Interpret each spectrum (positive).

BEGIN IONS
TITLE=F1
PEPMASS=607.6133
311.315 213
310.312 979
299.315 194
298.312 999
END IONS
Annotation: Ranked ion formulas (unconfirmed): C39H79N2O2+ (64% of fragment height). Eluted at 490 s.

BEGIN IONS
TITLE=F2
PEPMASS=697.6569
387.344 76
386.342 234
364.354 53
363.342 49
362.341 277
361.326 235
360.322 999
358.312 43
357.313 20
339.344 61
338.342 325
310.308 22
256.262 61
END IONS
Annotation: [2M+Na]+ of C22H43NO; a weak lead is N-cyclohexylhexadecanamide, CCCCCCCCCCCCCCCC(=O)NC1CCCCC1 or something close to it. Another ion of the same compound would help confirm this. Eluted at 501 s.
Assigned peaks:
  256.262: C16H34NO+
  338.342: C22H44NO+
  358.312: C24H40NO+
  360.322: C22H43NNaO+
  386.342: C24H45NNaO+

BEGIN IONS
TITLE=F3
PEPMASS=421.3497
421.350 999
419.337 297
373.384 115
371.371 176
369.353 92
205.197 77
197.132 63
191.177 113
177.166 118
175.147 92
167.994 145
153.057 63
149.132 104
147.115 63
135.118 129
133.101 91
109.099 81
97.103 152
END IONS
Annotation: Fragments with one fitting formula: 135.118 C10H15+, 133.101 C10H13+. Eluted at 541 s.

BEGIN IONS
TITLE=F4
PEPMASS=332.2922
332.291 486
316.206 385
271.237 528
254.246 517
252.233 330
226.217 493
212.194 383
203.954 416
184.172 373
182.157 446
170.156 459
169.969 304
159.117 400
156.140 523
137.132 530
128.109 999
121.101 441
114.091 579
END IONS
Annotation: Ion formula probably C20H39NNaO+. Another ion of the same compound would help confirm this. Some main peaks are unassigned, so the spectrum may be mixed. Eluted at 487 s.

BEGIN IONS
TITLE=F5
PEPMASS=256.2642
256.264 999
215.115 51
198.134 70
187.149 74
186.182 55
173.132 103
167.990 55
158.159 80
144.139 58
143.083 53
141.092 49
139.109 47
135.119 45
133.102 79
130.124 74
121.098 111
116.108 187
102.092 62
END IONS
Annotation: Fragments with one fitting formula: 130.124 C7H16NO+, 116.108 C6H14NO+. Eluted at 501 s.

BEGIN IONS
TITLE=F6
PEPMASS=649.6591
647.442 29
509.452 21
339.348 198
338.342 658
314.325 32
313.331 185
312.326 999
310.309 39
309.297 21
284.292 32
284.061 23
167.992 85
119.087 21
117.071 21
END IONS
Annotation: Ion formula probably C42H85N2O2+. Eluted at 520 s.
Assigned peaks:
  312.326: C20H42NO+
  338.342: C22H44NO+

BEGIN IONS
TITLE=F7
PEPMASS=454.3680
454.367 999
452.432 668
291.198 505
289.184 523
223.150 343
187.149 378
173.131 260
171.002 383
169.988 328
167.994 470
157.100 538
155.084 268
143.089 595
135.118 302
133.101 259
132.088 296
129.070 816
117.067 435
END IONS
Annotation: Ion formula probably C30H48NO2+. Some main peaks are unassigned, so the spectrum may be mixed. Eluted at 494 s.

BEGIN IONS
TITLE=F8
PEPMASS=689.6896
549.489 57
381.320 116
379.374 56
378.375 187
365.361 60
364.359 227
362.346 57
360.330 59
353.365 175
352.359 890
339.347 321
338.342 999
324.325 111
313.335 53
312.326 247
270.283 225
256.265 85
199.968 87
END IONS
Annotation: Ranked ion formulas (unconfirmed): C45H89N2O2+ (68% of fragment height). If right, neutral C45H88N2O2, [M+H]+. Under C45H89N2O2+: assigned ions: 378.375 C25H48NO+, 364.359 C24H46NO+, 352.359 C23H46NO+, 338.342 C22H44NO+, 324.325 C21H42NO+, 312.326 C20H42NO+, 256.265 C16H34NO+. Eluted at 517 s.

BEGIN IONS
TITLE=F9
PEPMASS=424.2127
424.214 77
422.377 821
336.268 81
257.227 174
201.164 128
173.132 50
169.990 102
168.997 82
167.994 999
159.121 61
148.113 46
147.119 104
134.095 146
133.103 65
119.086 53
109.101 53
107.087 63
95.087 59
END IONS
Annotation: Fragments with one fitting formula: 119.086 C9H11+, 109.101 C8H13+, 107.087 C8H11+, 95.087 C7H11+. Eluted at 574 s.

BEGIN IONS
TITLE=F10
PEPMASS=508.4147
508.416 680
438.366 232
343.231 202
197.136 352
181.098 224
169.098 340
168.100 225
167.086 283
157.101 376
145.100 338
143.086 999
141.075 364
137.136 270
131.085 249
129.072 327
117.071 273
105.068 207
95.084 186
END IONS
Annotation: Fragments with one fitting formula: 157.101 C12H13+, 143.086 C11H11+, 131.085 C10H11+, 117.071 C9H9+. Eluted at 533 s.

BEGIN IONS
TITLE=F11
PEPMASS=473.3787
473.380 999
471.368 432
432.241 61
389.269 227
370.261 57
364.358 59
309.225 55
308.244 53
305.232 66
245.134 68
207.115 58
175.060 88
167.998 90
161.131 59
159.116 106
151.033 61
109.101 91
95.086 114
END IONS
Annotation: Fragments with one fitting formula: 109.101 C8H13+, 95.086 C7H11+. Eluted at 565 s.

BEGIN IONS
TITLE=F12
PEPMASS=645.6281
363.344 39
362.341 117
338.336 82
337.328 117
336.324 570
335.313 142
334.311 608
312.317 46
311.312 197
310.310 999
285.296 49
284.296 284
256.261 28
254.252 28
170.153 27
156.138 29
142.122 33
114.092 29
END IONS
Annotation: Ranked ion formulas (unconfirmed): C42H81N2O2+ (65% of fragment height). Under C42H81N2O2+: fragments: 362.341 C24H44NO+, 336.324 C22H42NO+, 334.311 C22H40NO+, 310.310 C20H40NO+, 284.296 C18H38NO+. Eluted at 486 s.

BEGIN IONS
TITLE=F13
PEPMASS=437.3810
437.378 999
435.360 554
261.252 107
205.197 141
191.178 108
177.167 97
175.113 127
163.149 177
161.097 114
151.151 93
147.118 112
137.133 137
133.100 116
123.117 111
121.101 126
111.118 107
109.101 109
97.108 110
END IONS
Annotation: Fragments with one fitting formula: 163.149 C12H19+, 147.118 C11H15+, 137.133 C10H17+, 123.117 C9H15+, 111.118 C8H15+, 109.101 C8H13+. Ranked ion formulas (unconfirmed): C31H49O+ (64% of fragment height). Eluted at 571 s.

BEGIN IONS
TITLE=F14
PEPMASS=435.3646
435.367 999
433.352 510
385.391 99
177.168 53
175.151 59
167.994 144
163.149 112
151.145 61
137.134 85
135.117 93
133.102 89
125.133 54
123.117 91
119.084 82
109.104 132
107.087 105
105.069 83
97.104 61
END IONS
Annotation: Fragments with one fitting formula: 163.149 C12H19+, 135.117 C10H15+, 133.102 C10H13+, 125.133 C9H17+, 123.117 C9H15+, 107.087 C8H11+. Ranked ion formulas (unconfirmed): C24H51O6+ (55% of fragment height). Eluted at 547 s.

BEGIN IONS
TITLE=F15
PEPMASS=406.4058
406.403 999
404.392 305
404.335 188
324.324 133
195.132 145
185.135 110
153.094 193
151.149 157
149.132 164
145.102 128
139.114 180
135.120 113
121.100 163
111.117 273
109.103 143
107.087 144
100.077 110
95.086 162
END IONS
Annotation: Fragments with one fitting formula: 151.149 C11H19+, 149.132 C11H17+, 111.117 C8H15+, 95.086 C7H11+. Eluted at 551 s.

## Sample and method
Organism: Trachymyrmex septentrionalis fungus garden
Mass spectrometer: maXis
Study design: Fungus garden extracts from Trachymyrmex septentrionalis ant colonies were profiled by LC-MS/MS to test an ion identity networking workflow. The design is observational across colonies, with methanol blanks and a standard mix.
Preparation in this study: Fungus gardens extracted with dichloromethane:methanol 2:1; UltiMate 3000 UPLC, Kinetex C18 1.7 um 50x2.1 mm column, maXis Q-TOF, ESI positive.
Extract: dichloromethane-methanol 2:1
Method: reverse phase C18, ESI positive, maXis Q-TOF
Material: fungus garden
Latitude and longitude as deposited: 35.88 N, 78.76 W
Title: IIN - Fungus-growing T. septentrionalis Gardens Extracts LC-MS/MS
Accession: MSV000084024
